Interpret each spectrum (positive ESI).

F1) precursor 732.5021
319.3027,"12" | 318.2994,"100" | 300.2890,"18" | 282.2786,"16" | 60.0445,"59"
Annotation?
Tentative formulas, best first: C42H70NO9+ (score 0.55, explains 87%). If right, neutral C42H69NO9, [M+H]+. If C42H70NO9+: fragment formulas: 318.2994 C18H40NO3+, 300.2890 C18H38NO2+, 282.2786 C18H36NO+, 60.0445 C2H6NO+. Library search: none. Retention time: 348 s.

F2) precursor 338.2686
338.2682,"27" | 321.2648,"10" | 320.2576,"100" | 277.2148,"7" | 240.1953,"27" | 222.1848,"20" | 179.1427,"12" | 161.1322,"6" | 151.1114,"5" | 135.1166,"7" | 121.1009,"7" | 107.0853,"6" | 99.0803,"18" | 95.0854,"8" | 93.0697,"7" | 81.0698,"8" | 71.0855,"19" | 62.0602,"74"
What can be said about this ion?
Probably NAE 18:3;O, C20H35NO3, as [M+H]+. Retention time: 350 s.
Peak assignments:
m/z 338.2682 C20H36NO3+ (precursor)
m/z 321.2648 C20H35NO2+•
m/z 320.2576 C20H34NO2+ (loss of H2O)
m/z 277.2148 C18H29O2+ (loss of C2H7NO)
m/z 240.1953 C14H26NO2+ (loss of C6H10O)
m/z 222.1848 C14H24NO+ (loss of C6H12O2)
m/z 179.1427 C12H19O+ (loss of C8H17NO2)
m/z 161.1322 C12H17+ (loss of C8H19NO3)
m/z 151.1114 C10H15O+ (loss of C10H21NO2)
m/z 135.1166 C10H15+
m/z 107.0853 C8H11+
m/z 99.0803 C6H11O+
m/z 95.0854 C7H11+
m/z 93.0697 C7H9+
m/z 81.0698 C6H9+
m/z 71.0855 C5H11+
m/z 62.0602 C2H8NO+

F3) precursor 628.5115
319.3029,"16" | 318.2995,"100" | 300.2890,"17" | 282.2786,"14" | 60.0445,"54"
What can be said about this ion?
A weak lead: Cer 36:2;O6, C36H69NO7, [M+H]+. Retention time: 350 s.
Peak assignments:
m/z 318.2995 C18H40NO3+
m/z 300.2890 C18H38NO2+
m/z 282.2786 C18H36NO+
m/z 60.0445 C2H6NO+

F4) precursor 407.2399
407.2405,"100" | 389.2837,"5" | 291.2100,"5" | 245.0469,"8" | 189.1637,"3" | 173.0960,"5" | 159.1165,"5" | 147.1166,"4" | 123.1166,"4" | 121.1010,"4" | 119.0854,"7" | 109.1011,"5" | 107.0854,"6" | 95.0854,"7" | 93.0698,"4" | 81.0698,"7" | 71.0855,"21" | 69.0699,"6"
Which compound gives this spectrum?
Best ion formula, uncertain: C21H36NaO6+. Retention time: 356 s.
Peak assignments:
m/z 407.2405 C21H36NaO6+ (precursor)
m/z 189.1637 C14H21+
m/z 173.0960 C12H13O+
m/z 159.1165 C12H15+
m/z 147.1166 C11H15+
m/z 123.1166 C9H15+
m/z 119.0854 C9H11+
m/z 109.1011 C8H13+
m/z 107.0854 C8H11+
m/z 95.0854 C7H11+
m/z 93.0698 C7H9+
m/z 81.0698 C6H9+
m/z 71.0855 C5H11+
m/z 69.0699 C5H9+

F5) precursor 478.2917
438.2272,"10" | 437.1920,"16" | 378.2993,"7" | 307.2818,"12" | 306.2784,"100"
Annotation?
Tentatively GP-NAE 18:2, CCCCCC=CCC=CCCCCCCCC(=O)NCCOP(=O)(O)OCC(O)CO or a related isomer (C23H44NO7P, [M+H]+). Retention time: 360 s.
Peak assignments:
m/z 378.2993 C23H40NO3+ (loss of H5O4P)
m/z 306.2784 C20H36NO+ (loss of C3H9O6P)
Candidates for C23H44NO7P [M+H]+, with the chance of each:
GP-NAE 18:2, CCCCCC=CCC=CCCCCCCCC(=O)NCCOP(=O)(O)OCC(O)CO: 0.66
something else: 0.34

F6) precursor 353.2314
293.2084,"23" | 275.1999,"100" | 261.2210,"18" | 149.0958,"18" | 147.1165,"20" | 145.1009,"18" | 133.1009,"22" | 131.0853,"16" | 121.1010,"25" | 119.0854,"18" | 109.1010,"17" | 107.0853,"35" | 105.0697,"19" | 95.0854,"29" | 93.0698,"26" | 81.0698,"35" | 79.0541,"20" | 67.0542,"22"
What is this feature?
Ion C20H33O5+, likely [M+H]+ of C20H32O5; structure open. Retention time: 361 s.
Peak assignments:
m/z 275.1999 C18H27O2+ (loss of C2H6O3)
m/z 261.2210 C18H29O+ (loss of C2H4O4)
m/z 149.0958 C10H13O+
m/z 147.1165 C11H15+
m/z 145.1009 C11H13+
m/z 133.1009 C10H13+
m/z 131.0853 C10H11+
m/z 119.0854 C9H11+
m/z 109.1010 C8H13+
m/z 107.0853 C8H11+
m/z 105.0697 C8H9+
m/z 95.0854 C7H11+
m/z 93.0698 C7H9+
m/z 81.0698 C6H9+
m/z 79.0541 C6H7+
m/z 67.0542 C5H7+

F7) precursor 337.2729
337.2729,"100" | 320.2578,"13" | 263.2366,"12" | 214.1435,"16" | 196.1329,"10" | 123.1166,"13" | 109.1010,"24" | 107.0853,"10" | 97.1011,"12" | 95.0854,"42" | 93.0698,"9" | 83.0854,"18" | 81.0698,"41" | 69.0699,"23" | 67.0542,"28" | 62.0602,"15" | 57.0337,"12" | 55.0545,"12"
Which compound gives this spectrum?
A weak lead: MG 18:2, C21H38O4, [M+H-H2O]+. Retention time: 362 s.
Peak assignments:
m/z 337.2729 C21H37O3+ (precursor)
m/z 263.2366 C18H31O+ (loss of C3H6O2)
m/z 123.1166 C9H15+
m/z 109.1010 C8H13+
m/z 107.0853 C8H11+
m/z 97.1011 C7H13+
m/z 95.0854 C7H11+
m/z 93.0698 C7H9+
m/z 83.0854 C6H11+
m/z 81.0698 C6H9+
m/z 69.0699 C5H9+
m/z 67.0542 C5H7+
m/z 57.0337 C3H5O+
m/z 55.0545 C4H7+

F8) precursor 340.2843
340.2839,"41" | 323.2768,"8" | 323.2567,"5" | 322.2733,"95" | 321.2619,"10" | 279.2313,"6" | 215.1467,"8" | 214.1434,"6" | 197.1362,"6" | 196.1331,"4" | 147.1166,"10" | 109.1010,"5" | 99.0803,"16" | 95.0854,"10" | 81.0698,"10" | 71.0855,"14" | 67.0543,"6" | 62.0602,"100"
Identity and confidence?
Ion C20H38NO3+, likely [M+H]+ of C20H37NO3; structure open. Retention time: 364 s.
Peak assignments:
m/z 340.2839 C20H38NO3+ (precursor)
m/z 323.2567 C20H35O3+ (loss of NH3)
m/z 322.2733 C20H36NO2+ (loss of H2O)
m/z 279.2313 C18H31O2+ (loss of C2H7NO)
m/z 214.1434 C11H20NO3+ (loss of C9H18)
m/z 196.1331 C11H18NO2+ (loss of C9H20O)
m/z 147.1166 C11H15+ (loss of C9H23NO3)
m/z 109.1010 C8H13+
m/z 99.0803 C6H11O+
m/z 95.0854 C7H11+
m/z 81.0698 C6H9+
m/z 71.0855 C5H11+
m/z 67.0543 C5H7+
m/z 62.0602 C2H8NO+

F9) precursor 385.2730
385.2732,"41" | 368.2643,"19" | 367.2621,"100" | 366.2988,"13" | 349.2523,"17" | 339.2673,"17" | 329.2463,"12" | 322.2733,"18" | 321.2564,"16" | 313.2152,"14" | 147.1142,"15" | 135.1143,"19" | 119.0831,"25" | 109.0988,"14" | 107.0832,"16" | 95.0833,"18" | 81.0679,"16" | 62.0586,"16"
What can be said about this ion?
Ion formula C25H37O3+; adduct and structure open. A better scan would help confirm this. Some main peaks are unassigned, so the spectrum may be mixed. Retention time: 367 s.

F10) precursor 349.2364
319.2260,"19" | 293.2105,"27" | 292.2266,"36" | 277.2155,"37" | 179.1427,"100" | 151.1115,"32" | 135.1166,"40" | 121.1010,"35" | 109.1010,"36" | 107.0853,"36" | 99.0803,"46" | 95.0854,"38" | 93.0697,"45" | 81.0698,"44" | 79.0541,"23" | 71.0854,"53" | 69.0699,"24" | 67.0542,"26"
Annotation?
A weak lead: FA 21:5;O2, C21H32O4, [M+H]+. Retention time: 371 s.
Peak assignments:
m/z 319.2260 C20H31O3+ (loss of CH2O)
m/z 293.2105 C18H29O3+ (loss of C3H4O)
m/z 277.2155 C18H29O2+ (loss of C3H4O2)
m/z 179.1427 C12H19O+ (loss of C9H14O3)
m/z 151.1115 C10H15O+ (loss of C11H18O3)
m/z 135.1166 C10H15+
m/z 109.1010 C8H13+
m/z 107.0853 C8H11+
m/z 99.0803 C6H11O+
m/z 95.0854 C7H11+
m/z 93.0697 C7H9+
m/z 81.0698 C6H9+
m/z 79.0541 C6H7+
m/z 71.0854 C5H11+
m/z 69.0699 C5H9+
m/z 67.0542 C5H7+

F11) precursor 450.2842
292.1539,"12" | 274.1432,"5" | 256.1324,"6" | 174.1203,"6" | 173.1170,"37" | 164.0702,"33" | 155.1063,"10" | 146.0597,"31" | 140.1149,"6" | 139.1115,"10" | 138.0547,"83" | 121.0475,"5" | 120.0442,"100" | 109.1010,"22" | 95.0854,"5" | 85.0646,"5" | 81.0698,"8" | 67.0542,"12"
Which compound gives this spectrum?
Ion C25H40NO6+, likely [M+H]+ of C25H39NO6; structure open. Retention time: 372 s.
Peak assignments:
m/z 292.1539 C16H22NO4+ (loss of C9H18O2)
m/z 274.1432 C16H20NO3+ (loss of C9H20O3)
m/z 173.1170 C9H17O3+
m/z 164.0702 C9H10NO2+
m/z 155.1063 C9H15O2+
m/z 146.0597 C9H8NO+
m/z 139.1115 C9H15O+
m/z 138.0547 C7H8NO2+
m/z 120.0442 C7H6NO+
m/z 109.1010 C8H13+
m/z 95.0854 C7H11+
m/z 85.0646 C5H9O+
m/z 81.0698 C6H9+
m/z 67.0542 C5H7+

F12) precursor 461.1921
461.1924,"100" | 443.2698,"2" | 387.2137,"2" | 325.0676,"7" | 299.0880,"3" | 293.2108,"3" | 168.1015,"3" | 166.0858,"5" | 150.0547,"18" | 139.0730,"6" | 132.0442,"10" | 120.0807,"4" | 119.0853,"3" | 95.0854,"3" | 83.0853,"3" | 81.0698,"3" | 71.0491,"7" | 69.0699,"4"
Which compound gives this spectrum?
Small ions: 120.0807 C8H10N+, 119.0853 C9H11+, 95.0854 C7H11+, 83.0853 C6H11+, 81.0698 C6H9+, 71.0491 C4H7O+, 69.0699 C5H9+. No confident formula. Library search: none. Retention time: 372 s.

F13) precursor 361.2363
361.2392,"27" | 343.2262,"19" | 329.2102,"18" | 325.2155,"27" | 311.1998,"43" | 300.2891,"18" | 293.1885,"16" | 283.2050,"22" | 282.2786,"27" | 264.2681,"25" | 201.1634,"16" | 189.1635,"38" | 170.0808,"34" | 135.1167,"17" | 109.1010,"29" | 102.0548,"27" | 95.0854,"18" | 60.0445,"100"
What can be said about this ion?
Ion C22H33O4+, likely [M+H]+ of C22H32O4; structure open. Retention time: 377 s.
Peak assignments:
m/z 361.2392 C22H33O4+ (precursor)
m/z 343.2262 C22H31O3+ (loss of H2O)
m/z 329.2102 C21H29O3+ (loss of CH4O)
m/z 325.2155 C22H29O2+ (loss of 2 H2O)
m/z 311.1998 C21H27O2+ (loss of CH6O2)
m/z 293.1885 C21H25O+ (loss of CH8O3)
m/z 283.2050 C20H27O+ (loss of C2H6O3)
m/z 201.1634 C15H21+ (loss of C7H12O4)
m/z 189.1635 C14H21+ (loss of C8H12O4)
m/z 135.1167 C10H15+
m/z 109.1010 C8H13+
m/z 95.0854 C7H11+
Candidates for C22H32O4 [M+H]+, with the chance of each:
Guignardone Y, COC1CC(O)C2=C(CC3C(C(C)=CCC=C(C)C)CCC3(C)O2)C1=O: 0.17
something else: 0.83

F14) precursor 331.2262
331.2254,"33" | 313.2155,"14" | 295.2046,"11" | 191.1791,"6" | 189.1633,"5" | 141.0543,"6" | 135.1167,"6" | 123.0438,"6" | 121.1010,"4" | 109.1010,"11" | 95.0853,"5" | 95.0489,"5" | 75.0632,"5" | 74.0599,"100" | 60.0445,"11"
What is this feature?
Ion C21H31O3+, likely [M+H]+ of C21H30O3; structure open. Some main peaks are unassigned, so the spectrum may be mixed. Retention time: 377 s.

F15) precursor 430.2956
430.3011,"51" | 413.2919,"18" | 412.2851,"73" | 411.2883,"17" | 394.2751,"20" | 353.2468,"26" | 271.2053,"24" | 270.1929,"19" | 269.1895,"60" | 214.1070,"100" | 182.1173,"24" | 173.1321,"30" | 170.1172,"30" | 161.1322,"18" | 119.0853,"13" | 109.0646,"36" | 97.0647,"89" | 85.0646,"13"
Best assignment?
Precursor loses H2O to 412.2851, 2 H2O to 394.2751. Tentative formulas, best first: C26H40NO4+ (score 0.76, explains 85%). If C26H40NO4+: fragments: 412.2851 C26H38NO3+, 353.2468 C24H33O2+, 271.2053 C19H27O+, 269.1895 C19H25O+, 214.1070 C10H16NO4+, 182.1173 C10H16NO2+, 173.1321 C13H17+, 170.1172 C9H16NO2+, 161.1322 C12H17+, 119.0853 C9H11+, 109.0646 C7H9O+, 97.0647 C6H9O+, 85.0646 C5H9O+. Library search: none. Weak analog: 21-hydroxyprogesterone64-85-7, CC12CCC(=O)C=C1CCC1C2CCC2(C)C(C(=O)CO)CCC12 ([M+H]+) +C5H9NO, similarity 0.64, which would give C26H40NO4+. Retention time: 377 s.

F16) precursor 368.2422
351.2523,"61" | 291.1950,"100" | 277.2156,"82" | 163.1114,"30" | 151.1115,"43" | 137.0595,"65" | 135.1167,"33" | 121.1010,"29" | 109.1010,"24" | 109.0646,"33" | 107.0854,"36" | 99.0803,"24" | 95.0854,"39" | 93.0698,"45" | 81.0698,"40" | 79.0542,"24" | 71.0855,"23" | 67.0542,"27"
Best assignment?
Ion C20H34NO5+, likely [M+NH4]+ of C20H30O5; structure open. Retention time: 379 s.
Peak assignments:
m/z 291.1950 C18H27O3+ (loss of C2H7NO2)
m/z 277.2156 C18H29O2+ (loss of C2H5NO3)
m/z 163.1114 C11H15O+
m/z 151.1115 C10H15O+
m/z 137.0595 C8H9O2+
m/z 135.1167 C10H15+
m/z 109.1010 C8H13+
m/z 109.0646 C7H9O+
m/z 107.0854 C8H11+
m/z 99.0803 C6H11O+
m/z 95.0854 C7H11+
m/z 93.0698 C7H9+
m/z 81.0698 C6H9+
m/z 79.0542 C6H7+
m/z 71.0855 C5H11+
m/z 67.0542 C5H7+

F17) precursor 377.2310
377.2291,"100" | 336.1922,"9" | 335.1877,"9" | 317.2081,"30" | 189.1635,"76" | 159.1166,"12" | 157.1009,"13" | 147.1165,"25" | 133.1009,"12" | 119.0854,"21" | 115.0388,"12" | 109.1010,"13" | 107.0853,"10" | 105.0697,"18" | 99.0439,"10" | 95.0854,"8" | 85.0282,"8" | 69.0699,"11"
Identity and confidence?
Small ions: 159.1166 C12H15+, 157.1009 C12H13+, 147.1165 C11H15+, 133.1009 C10H13+, 119.0854 C9H11+, 115.0388 C5H7O3+, 109.1010 C8H13+, 107.0853 C8H11+, 105.0697 C8H9+, 99.0439 C5H7O2+, 95.0854 C7H11+, 85.0282 C4H5O2+, 69.0699 C5H9+. No confident formula. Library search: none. Retention time: 381 s.

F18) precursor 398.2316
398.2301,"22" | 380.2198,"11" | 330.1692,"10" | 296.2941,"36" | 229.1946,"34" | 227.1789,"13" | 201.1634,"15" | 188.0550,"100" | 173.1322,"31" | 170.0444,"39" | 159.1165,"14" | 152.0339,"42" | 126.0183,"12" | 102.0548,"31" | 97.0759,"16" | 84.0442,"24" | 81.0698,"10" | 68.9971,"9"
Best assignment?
Ion C24H32NO4+, likely [M+H]+ of C24H31NO4; structure open. Likely class: Pyrrolines. Retention time: 383 s.
Peak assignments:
m/z 398.2301 C24H32NO4+ (precursor)
m/z 330.1692 C19H24NO4+ (loss of C5H8)
m/z 229.1946 C17H25+ (loss of C7H7NO4)
m/z 227.1789 C17H23+ (loss of C7H9NO4)
m/z 201.1634 C15H21+ (loss of C9H11NO4)
m/z 173.1322 C13H17+
m/z 170.0444 C7H8NO4+
m/z 159.1165 C12H15+
m/z 152.0339 C7H6NO3+
m/z 126.0183 C5H4NO3+
m/z 102.0548 C4H8NO2+
m/z 84.0442 C4H6NO+
m/z 81.0698 C6H9+
m/z 68.9971 C3HO2+
Candidates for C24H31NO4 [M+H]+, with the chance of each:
Altercrasin E, CC=CC1C=C2C=CC3CC(C)CCC3C2(C)C(=O)C12C(=O)NC(C(C)O)C2=O: 0.15
CC=CC=CC1C=CC2CC(C)C=CC2C1(C)C(O)=C1C(=O)NC(C(C)O)C1=O (in silico): 0.10
something else: 0.75

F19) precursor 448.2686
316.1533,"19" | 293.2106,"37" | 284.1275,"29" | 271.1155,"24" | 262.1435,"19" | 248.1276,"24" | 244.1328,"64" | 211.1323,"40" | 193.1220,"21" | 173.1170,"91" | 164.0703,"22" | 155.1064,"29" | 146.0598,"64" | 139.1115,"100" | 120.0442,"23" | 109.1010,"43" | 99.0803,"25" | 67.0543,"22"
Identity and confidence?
Best ion formula, uncertain: C25H38NO6+. Retention time: 386 s.
Peak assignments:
m/z 316.1533 C18H22NO4+ (loss of C7H16O2)
m/z 293.2106 C18H29O3+ (loss of C7H9NO3)
m/z 262.1435 C15H20NO3+ (loss of C10H18O3)
m/z 248.1276 C14H18NO3+
m/z 244.1328 C15H18NO2+
m/z 211.1323 C12H19O3+
m/z 193.1220 C12H17O2+
m/z 173.1170 C9H17O3+
m/z 164.0703 C9H10NO2+
m/z 155.1064 C9H15O2+
m/z 146.0598 C9H8NO+
m/z 139.1115 C9H15O+
m/z 120.0442 C7H6NO+
m/z 109.1010 C8H13+
m/z 99.0803 C6H11O+
m/z 67.0543 C5H7+

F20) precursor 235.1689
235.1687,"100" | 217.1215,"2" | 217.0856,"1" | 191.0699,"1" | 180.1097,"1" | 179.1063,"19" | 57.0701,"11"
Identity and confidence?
[M+H]+ of C15H22O2, probably 3,5-Ditert-butyl-4-hydroxybenzaldehyde, CC(C)(C)c1cc(C=O)cc(C(C)(C)C)c1O. Retention time: 387 s.
Peak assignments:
m/z 235.1687 C15H23O2+ (precursor)
m/z 179.1063 C11H15O2+ (*c1cc(C=O)cc(C(C)(C)C)c1O)
m/z 57.0701 C4H9+ (*C(C)(C)C)
Candidates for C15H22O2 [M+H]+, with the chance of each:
3,5-Ditert-butyl-4-hydroxybenzaldehyde, CC(C)(C)c1cc(C=O)cc(C(C)(C)C)c1O: 0.87
3,5-Di-tert-butylsalicylaldehyde, CC(C)(C)c1cc(C=O)c(O)c(C(C)(C)C)c1: 0.06
something else: 0.07

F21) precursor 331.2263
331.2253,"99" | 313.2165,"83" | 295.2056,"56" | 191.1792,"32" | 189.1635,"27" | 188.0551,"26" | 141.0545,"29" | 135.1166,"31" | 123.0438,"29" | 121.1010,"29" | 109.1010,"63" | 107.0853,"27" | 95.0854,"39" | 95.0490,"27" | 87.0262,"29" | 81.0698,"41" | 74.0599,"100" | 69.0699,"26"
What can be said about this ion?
Ion formula C21H31O3+; adduct and structure open. Likely class: Prenol lipids. Retention time: 388 s.
Peak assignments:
m/z 331.2253 C21H31O3+ (precursor)
m/z 313.2165 C21H29O2+ (loss of H2O)
m/z 295.2056 C21H27O+ (loss of 2 H2O)
m/z 191.1792 C14H23+ (loss of C7H8O3)
m/z 189.1635 C14H21+ (loss of C7H10O3)
m/z 141.0545 C7H9O3+ (loss of C14H22)
m/z 135.1166 C10H15+ (loss of C11H16O3)
m/z 123.0438 C7H7O2+
m/z 109.1010 C8H13+
m/z 107.0853 C8H11+
m/z 95.0854 C7H11+
m/z 95.0490 C6H7O+
m/z 81.0698 C6H9+
m/z 69.0699 C5H9+

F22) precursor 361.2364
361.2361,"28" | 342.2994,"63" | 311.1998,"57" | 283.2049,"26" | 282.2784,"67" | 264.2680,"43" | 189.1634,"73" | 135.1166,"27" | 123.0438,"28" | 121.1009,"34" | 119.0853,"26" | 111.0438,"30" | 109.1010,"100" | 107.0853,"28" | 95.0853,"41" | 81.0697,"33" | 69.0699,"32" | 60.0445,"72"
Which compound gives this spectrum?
Ion C22H33O4+, likely [M+H]+ of C22H32O4; structure open. Retention time: 393 s.
Peak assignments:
m/z 361.2361 C22H33O4+ (precursor)
m/z 311.1998 C21H27O2+ (loss of CH6O2)
m/z 283.2049 C20H27O+ (loss of C2H6O3)
m/z 189.1634 C14H21+ (loss of C8H12O4)
m/z 135.1166 C10H15+
m/z 123.0438 C7H7O2+
m/z 119.0853 C9H11+
m/z 111.0438 C6H7O2+
m/z 109.1010 C8H13+
m/z 107.0853 C8H11+
m/z 95.0853 C7H11+
m/z 81.0697 C6H9+
m/z 69.0699 C5H9+
Candidates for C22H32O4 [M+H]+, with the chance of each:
Guignardone Y, COC1CC(O)C2=C(CC3C(C(C)=CCC=C(C)C)CCC3(C)O2)C1=O: 0.18
something else: 0.82

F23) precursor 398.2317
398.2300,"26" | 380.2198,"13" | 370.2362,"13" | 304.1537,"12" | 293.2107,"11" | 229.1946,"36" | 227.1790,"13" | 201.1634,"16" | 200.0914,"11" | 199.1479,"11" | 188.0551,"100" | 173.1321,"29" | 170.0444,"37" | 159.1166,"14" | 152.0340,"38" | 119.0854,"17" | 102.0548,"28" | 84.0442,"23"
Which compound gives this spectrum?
Ion C24H32NO4+, likely [M+H]+ of C24H31NO4; structure open. Retention time: 395 s.
Peak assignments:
m/z 398.2300 C24H32NO4+ (precursor)
m/z 370.2362 C23H32NO3+ (loss of CO)
m/z 304.1537 C17H22NO4+ (loss of C7H10)
m/z 293.2107 C18H29O3+ (loss of C6H3NO)
m/z 229.1946 C17H25+ (loss of C7H7NO4)
m/z 227.1790 C17H23+ (loss of C7H9NO4)
m/z 201.1634 C15H21+ (loss of C9H11NO4)
m/z 200.0914 C9H14NO4+ (loss of C15H18)
m/z 199.1479 C15H19+ (loss of C9H13NO4)
m/z 173.1321 C13H17+
m/z 170.0444 C7H8NO4+
m/z 159.1166 C12H15+
m/z 152.0340 C7H6NO3+
m/z 119.0854 C9H11+
m/z 102.0548 C4H8NO2+
m/z 84.0442 C4H6NO+
Candidates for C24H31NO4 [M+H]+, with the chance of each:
Altercrasin E, CC=CC1C=C2C=CC3CC(C)CCC3C2(C)C(=O)C12C(=O)NC(C(C)O)C2=O: 0.15
CC=CC=CC1C=CC2CC(C)C=CC2C1(C)C(O)=C1C(=O)NC(C(C)O)C1=O (in silico): 0.10
something else: 0.75

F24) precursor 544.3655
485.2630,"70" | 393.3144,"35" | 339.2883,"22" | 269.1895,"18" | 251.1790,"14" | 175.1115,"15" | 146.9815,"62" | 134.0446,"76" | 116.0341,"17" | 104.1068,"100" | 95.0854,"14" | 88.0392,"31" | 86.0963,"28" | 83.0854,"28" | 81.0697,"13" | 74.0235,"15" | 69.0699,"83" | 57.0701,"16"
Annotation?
Small ions: 116.0341 C4H6NO3+, 104.1068 C5H14NO+, 95.0854 C7H11+, 88.0392 C3H6NO2+, 86.0963 C5H12N+, 83.0854 C6H11+, 81.0697 C6H9+, 74.0235 C2H4NO2+, 69.0699 C5H9+, 57.0701 C4H9+. Tentative formulas, best first: C29H54NO6S+ (score 0.43, explains 85%). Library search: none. Retention time: 395 s.

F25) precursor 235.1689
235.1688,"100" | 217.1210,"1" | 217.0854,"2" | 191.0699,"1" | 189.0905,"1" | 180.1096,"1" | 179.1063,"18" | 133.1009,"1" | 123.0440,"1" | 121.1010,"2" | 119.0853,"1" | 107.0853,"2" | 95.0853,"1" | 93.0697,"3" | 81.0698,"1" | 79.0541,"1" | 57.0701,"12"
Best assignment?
[M+H]+ of C15H22O2, probably 3,5-Ditert-butyl-4-hydroxybenzaldehyde, CC(C)(C)c1cc(C=O)cc(C(C)(C)C)c1O. Retention time: 399 s.
Peak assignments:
m/z 235.1688 C15H23O2+ (precursor)
m/z 179.1063 C11H15O2+ (*c1cc(C=O)cc(C(C)(C)C)c1O)
m/z 133.1009 C10H13+ (loss of C5H10O2)
m/z 123.0440 C7H7O2+ (loss of C8H16)
m/z 119.0853 C9H11+ (loss of C6H12O2)
m/z 107.0853 C8H11+ (loss of C7H12O2)
m/z 95.0853 C7H11+ (loss of C8H12O2)
m/z 93.0697 C7H9+ (loss of C8H14O2)
m/z 81.0698 C6H9+ (loss of C9H14O2)
m/z 79.0541 C6H7+ (loss of C9H16O2)
m/z 57.0701 C4H9+ (*C(C)(C)C)
Candidates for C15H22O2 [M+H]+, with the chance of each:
3,5-Ditert-butyl-4-hydroxybenzaldehyde, CC(C)(C)c1cc(C=O)cc(C(C)(C)C)c1O: 0.83
3,5-Di-tert-butylsalicylaldehyde, CC(C)(C)c1cc(C=O)c(O)c(C(C)(C)C)c1: 0.06
something else: 0.11

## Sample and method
Organism or sample type: Alternaria
MS platform: Q Exactive
Study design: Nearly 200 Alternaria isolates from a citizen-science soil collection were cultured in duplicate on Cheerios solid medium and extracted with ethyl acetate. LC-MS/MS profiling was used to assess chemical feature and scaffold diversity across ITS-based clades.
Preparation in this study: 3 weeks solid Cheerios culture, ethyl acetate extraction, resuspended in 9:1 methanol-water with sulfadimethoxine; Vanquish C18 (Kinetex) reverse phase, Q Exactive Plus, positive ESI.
This injection: material: fungal culture extract; extract: ethyl acetate; method: C18 reverse phase, positive ESI, Q Exactive; time: 3 weeks
Dataset: Chemical and Genetic Fungal Diversity
